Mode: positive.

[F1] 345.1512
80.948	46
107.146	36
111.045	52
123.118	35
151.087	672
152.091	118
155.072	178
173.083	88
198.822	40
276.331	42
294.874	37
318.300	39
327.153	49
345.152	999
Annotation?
Ion formula C14H26NaO8+; adduct and structure open. This ion alone may not settle the call. It comes off at 3.1 min.

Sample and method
Sample origin: Homo sapiens
MS platform: Q Exactive
Preparation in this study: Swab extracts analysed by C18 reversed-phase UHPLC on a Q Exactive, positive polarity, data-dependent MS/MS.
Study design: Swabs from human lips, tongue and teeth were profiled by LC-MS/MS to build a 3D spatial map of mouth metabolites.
Method: C18 RP-UHPLC, Q Exactive, positive mode
Material: mouth swab
Title: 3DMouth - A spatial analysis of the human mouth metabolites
Tags: Human, Swab, Mouth, Teeth
